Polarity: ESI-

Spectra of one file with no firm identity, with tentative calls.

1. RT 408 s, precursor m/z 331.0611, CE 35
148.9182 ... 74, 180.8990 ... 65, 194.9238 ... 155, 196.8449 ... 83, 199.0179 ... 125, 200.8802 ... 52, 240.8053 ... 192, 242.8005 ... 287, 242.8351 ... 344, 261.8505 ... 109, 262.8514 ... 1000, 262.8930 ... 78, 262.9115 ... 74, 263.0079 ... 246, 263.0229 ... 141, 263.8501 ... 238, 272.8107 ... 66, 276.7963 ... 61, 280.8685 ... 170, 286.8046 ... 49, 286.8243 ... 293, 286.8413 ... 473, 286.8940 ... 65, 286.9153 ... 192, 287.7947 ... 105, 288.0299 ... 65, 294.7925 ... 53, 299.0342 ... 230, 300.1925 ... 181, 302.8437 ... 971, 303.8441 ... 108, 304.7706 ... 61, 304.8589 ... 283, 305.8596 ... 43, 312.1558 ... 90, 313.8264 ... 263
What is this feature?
Reads as inorganic or metal-containing ion. Estimated probability 0.65.

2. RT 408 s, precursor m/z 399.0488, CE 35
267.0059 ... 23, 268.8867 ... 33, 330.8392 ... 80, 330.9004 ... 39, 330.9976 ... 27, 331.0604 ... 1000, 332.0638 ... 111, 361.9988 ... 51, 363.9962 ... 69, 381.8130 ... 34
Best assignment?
Tentative composition C13H16N2NaO9S-. This ion alone may not settle the call. Estimated probability 0.67.
Peak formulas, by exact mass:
  331.0604 = C12H15N2O7S- loss of CHNaO2

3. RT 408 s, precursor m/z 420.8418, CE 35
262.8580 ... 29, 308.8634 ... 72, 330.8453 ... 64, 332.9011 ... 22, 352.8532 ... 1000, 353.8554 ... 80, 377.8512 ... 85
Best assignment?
Reads as inorganic or metal-containing ion. Estimated probability 0.80.

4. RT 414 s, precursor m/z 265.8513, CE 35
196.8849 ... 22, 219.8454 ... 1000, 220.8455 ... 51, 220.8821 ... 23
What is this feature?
Reads as inorganic or metal-containing ion. Estimated probability 0.80.

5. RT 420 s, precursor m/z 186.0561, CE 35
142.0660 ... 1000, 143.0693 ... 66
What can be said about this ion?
C11H8NO2-; most likely C11H9NO2 as [M-H]-. No structure assigned. Class: Indoles and derivatives. Estimated probability 0.98.
Possible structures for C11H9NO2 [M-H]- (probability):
  Indoleacrylic acid, O=C(O)C=Cc1c[nH]c2ccccc12, p=0.41
  1-methyl-1,4-dihydrofuro[3,4-b]indol-3-one, CC1OC(=O)c2[nH]c3ccccc3c21, p=0.04
  not listed, p=0.55
Peak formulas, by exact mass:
  142.0660 = C10H8N- loss of CO2

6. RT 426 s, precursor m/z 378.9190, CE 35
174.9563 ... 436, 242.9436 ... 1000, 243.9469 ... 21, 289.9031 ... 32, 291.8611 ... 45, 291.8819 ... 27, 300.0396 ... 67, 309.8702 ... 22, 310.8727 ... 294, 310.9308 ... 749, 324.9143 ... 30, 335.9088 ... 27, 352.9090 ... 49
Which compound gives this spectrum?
Reads as inorganic or metal-containing ion. Estimated probability 0.80.

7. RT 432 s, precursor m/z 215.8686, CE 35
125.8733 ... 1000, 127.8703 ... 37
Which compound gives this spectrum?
Reads as inorganic or metal-containing ion. Estimated probability 0.65.

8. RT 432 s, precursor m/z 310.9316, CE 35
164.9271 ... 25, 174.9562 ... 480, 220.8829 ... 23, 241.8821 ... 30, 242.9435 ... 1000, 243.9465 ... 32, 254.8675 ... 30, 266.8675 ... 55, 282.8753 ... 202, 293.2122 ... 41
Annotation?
Reads as inorganic or metal-containing ion. Estimated probability 0.80.
